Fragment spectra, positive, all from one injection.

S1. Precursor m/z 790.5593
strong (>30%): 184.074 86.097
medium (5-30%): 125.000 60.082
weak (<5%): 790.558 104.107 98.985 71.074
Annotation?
Tentatively the lipid PC 34:2;O2 (C42H80NO10P, [M+H]+). (p = 0.64). CE 27.5.
Fragment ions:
60.082 = C3H10N+
86.097 = C5H12N+
125.000 = C2H6O4P+
184.074 = C5H15NO4P+
790.558 = C42H81NO10P+ precursor

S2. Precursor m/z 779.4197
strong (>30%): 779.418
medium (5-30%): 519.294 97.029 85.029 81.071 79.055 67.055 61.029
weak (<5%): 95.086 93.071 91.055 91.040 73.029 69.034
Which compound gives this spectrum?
Low-mass fragments fit 97.029 C5H5O2+, 95.086 C7H11+, 91.055 C7H7+. Formula: undetermined. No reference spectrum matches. CE 27.5.

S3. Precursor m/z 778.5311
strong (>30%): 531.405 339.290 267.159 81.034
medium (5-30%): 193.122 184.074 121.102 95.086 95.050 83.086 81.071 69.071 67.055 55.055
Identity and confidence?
Low-mass fragments fit 121.102 C9H13+, 95.086 C7H11+. Formula: undetermined. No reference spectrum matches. CE 27.5.

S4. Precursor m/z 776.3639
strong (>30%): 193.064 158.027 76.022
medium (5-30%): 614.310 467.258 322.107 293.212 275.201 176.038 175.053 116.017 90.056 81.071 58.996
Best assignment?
Precursor loses C6H10O5 to 614.310. Formula: undetermined. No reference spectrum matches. CE 27.5.

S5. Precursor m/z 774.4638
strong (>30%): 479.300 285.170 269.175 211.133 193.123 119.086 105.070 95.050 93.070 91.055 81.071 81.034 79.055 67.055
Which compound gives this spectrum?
Likely formula C39H64O14 ([M+NH4]+, ion C39H68NO14+). (p = 0.81). CE 27.5.
Fragment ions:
67.055 = C5H7+
79.055 = C6H7+
81.034 = C5H5O+
81.071 = C6H9+
91.055 = C7H7+
93.070 = C7H9+
95.050 = C6H7O+
105.070 = C8H9+
119.086 = C9H11+
193.123 = C12H17O2+
211.133 = C12H19O3+
269.175 = C15H25O4+
285.170 = C15H25O5+
479.300 = C27H43O7+

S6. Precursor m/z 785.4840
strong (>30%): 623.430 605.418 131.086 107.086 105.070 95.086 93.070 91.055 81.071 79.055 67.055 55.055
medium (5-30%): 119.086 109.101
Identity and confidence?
Precursor loses C6H10O5 to 623.430. Low-mass fragments fit 131.086 C10H11+, 119.086 C9H11+, 109.101 C8H13+, 107.086 C8H11+, 105.070 C8H9+, 95.086 C7H11+, 93.070 C7H9+. Formula: undetermined. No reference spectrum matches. CE 27.5.

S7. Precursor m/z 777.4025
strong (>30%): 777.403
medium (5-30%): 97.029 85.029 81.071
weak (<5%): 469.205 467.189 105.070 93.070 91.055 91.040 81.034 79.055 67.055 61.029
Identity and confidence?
Low-mass fragments fit 105.070 C8H9+, 93.070 C7H9+, 91.040 C3H7O3+. Formula: undetermined. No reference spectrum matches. CE 27.5.

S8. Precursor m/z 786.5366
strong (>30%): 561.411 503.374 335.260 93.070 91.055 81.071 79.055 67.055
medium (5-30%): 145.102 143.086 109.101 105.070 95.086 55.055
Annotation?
Low-mass fragments fit 145.102 C11H13+, 143.086 C11H11+, 109.101 C8H13+, 105.070 C8H9+, 95.086 C7H11+, 93.070 C7H9+. Formula: undetermined. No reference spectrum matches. CE 27.5.

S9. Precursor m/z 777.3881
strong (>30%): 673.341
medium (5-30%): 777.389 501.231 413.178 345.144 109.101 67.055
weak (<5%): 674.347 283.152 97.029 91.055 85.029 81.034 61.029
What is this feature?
Best ion formula, uncertain: C35H62NaO17+. (p = 0.59). CE 27.5.
Fragment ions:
61.029 = C2H5O2+
67.055 = C5H7+
85.029 = C4H5O2+
109.101 = C8H13+
283.152 = C13H24NaO5+
413.178 = C18H30NaO9+
501.231 = C22H38NaO11+
673.341 = C31H54NaO14+
777.389 = C35H62NaO17+ precursor

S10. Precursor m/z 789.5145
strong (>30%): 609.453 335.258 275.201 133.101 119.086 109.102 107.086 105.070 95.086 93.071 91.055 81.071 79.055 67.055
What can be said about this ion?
Precursor loses C6H12O6 to 609.453. Low-mass fragments fit 133.101 C10H13+, 119.086 C9H11+, 109.102 C8H13+, 107.086 C8H11+, 105.070 C8H9+, 93.071 C7H9+, 91.055 C7H7+. Formula: undetermined. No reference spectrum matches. CE 27.5.

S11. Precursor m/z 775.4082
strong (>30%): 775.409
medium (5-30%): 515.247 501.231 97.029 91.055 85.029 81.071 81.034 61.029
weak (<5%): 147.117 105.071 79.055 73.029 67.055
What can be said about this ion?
Low-mass fragments fit 147.117 C11H15+, 105.071 C8H9+, 91.055 C7H7+. Formula: undetermined. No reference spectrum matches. CE 27.5.

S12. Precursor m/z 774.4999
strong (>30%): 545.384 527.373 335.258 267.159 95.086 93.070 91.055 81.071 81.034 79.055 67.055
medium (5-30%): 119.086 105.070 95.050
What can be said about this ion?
Low-mass fragments fit 119.086 C9H11+, 105.070 C8H9+, 95.086 C7H11+, 95.050 C6H7O+, 93.070 C7H9+. Formula: undetermined. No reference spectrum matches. CE 27.5.

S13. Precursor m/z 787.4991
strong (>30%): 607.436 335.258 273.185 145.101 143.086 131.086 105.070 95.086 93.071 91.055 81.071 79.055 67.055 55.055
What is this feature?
Precursor loses C6H12O6 to 607.436. Low-mass fragments fit 145.101 C11H13+, 143.086 C11H11+, 131.086 C10H11+, 105.070 C8H9+, 95.086 C7H11+, 93.071 C7H9+. Formula: undetermined. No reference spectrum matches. CE 27.5.

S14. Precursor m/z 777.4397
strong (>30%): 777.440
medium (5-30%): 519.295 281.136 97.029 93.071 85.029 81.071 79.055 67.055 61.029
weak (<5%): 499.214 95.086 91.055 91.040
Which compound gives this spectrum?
Low-mass fragments fit 97.029 C5H5O2+, 95.086 C7H11+. Formula: undetermined. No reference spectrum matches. CE 27.5.

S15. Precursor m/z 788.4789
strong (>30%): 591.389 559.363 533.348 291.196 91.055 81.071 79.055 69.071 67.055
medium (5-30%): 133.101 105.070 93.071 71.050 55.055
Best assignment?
Low-mass fragments fit 133.101 C10H13+, 105.070 C8H9+. Formula: undetermined. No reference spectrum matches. CE 27.5.

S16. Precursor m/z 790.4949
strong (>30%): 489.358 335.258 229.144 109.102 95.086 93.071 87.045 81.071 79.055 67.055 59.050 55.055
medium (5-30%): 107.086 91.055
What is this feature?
Low-mass fragments fit 109.102 C8H13+, 107.086 C8H11+, 95.086 C7H11+. Formula: undetermined. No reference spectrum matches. CE 27.5.

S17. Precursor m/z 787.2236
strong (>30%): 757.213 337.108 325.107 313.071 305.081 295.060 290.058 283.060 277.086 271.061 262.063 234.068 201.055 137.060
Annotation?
Precursor loses CH2O to 757.213. Low-mass fragments fit 137.060 C8H9O2+. Formula: undetermined. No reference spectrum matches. CE 27.5.

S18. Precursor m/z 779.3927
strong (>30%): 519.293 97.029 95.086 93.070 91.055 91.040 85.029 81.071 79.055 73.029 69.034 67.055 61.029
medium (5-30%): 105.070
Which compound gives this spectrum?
Low-mass fragments fit 105.070 C8H9+, 97.029 C5H5O2+, 95.086 C7H11+, 93.070 C7H9+, 91.055 C7H7+. Formula: undetermined. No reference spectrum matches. CE 27.5.

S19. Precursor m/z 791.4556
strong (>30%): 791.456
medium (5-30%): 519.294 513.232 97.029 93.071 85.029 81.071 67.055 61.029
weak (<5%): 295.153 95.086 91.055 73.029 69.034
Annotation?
Low-mass fragments fit 97.029 C5H5O2+, 95.086 C7H11+, 85.029 C4H5O2+. Formula: undetermined. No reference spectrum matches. CE 27.5.

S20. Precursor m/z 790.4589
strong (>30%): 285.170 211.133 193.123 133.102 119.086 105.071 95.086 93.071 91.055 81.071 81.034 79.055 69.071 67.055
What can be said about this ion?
Low-mass fragments fit 133.102 C10H13+, 119.086 C9H11+, 105.071 C8H9+. Formula: undetermined. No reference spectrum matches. CE 27.5.

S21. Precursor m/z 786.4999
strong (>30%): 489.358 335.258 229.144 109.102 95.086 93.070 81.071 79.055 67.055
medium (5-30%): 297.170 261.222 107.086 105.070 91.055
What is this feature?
Best ion formula, uncertain: C41H72NO13+. (p = 0.56). CE 27.5.
Fragment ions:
67.055 = C5H7+
79.055 = C6H7+
81.071 = C6H9+
91.055 = C7H7+
93.070 = C7H9+
95.086 = C7H11+
105.070 = C8H9+
107.086 = C8H11+
109.102 = C8H13+
229.144 = C12H21O4+
261.222 = C18H29O+
297.170 = C16H25O5+
335.258 = C21H35O3+
489.358 = C30H49O5+

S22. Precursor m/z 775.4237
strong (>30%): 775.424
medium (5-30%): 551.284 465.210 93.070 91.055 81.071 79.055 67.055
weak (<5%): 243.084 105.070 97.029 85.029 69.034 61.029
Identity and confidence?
Low-mass fragments fit 105.070 C8H9+, 97.029 C5H5O2+, 93.070 C7H9+, 91.055 C7H7+. Formula: undetermined. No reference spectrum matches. CE 27.5.

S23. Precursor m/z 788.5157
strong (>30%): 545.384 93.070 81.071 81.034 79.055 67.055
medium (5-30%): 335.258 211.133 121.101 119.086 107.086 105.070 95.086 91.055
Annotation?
Low-mass fragments fit 121.101 C9H13+, 119.086 C9H11+, 107.086 C8H11+, 105.070 C8H9+, 95.086 C7H11+, 93.070 C7H9+, 91.055 C7H7+. Formula: undetermined. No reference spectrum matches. CE 27.5.

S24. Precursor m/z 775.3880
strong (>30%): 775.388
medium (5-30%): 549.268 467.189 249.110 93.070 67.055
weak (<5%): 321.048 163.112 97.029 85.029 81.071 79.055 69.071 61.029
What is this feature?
Low-mass fragments fit 163.112 C11H15O+, 93.070 C7H9+. Formula: undetermined. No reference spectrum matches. CE 27.5.

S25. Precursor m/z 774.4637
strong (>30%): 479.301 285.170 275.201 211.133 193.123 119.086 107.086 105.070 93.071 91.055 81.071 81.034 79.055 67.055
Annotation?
Likely formula C39H64O14 ([M+NH4]+, ion C39H68NO14+). (p = 0.81). CE 27.5.
Fragment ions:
67.055 = C5H7+
79.055 = C6H7+
81.034 = C5H5O+
81.071 = C6H9+
91.055 = C7H7+
93.071 = C7H9+
105.070 = C8H9+
107.086 = C8H11+
119.086 = C9H11+
193.123 = C12H17O2+
211.133 = C12H19O3+
275.201 = C18H27O2+
285.170 = C15H25O5+
479.301 = C27H43O7+

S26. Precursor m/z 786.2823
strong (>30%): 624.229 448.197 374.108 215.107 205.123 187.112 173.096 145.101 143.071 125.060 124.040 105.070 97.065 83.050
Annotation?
Best ion formula, uncertain: C35H48NO19+. (p = 0.78). CE 27.5.
Fragment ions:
83.050 = C5H7O+
97.065 = C6H9O+
105.070 = C8H9+
124.040 = C6H6NO2+
125.060 = C7H9O2+
143.071 = C7H11O3+
145.101 = C11H13+
173.096 = C12H13O+
187.112 = C13H15O+
205.123 = C13H17O2+
215.107 = C14H15O2+
374.108 = C15H20NO10+
448.197 = C23H30NO8+
624.229 = C29H38NO14+

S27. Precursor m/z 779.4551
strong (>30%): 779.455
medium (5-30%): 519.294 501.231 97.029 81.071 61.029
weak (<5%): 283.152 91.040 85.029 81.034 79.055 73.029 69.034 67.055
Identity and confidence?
Likely formula C40H68O13 ([M+Na]+, ion C40H68NaO13+). (p = 0.81). CE 27.5.
Fragment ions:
61.029 = C2H5O2+
67.055 = C5H7+
69.034 = C4H5O+
73.029 = C3H5O2+
79.055 = C6H7+
81.034 = C5H5O+
81.071 = C6H9+
85.029 = C4H5O2+
91.040 = C3H7O3+
97.029 = C5H5O2+
283.152 = C13H24NaO5+
501.231 = C22H38NaO11+
519.294 = C27H44NaO8+
779.455 = C40H68NaO13+ precursor

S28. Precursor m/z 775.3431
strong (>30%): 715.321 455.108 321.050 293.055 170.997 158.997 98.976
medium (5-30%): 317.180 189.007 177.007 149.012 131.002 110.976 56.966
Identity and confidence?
Precursor loses C2H4O2 to 715.321. Formula: undetermined. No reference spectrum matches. CE 27.5.

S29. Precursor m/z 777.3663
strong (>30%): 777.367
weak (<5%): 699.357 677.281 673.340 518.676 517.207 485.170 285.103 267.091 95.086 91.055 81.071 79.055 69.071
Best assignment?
Low-mass fragments fit 95.086 C7H11+, 91.055 C7H7+. Formula: undetermined. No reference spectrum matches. CE 27.5.

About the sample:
Source given for the study: Rhynchosia volubilis
MS platform: Q Exactive
Study: Reference metabolome of Rhynchosia volubilis, several tissues, redundant spectra removed
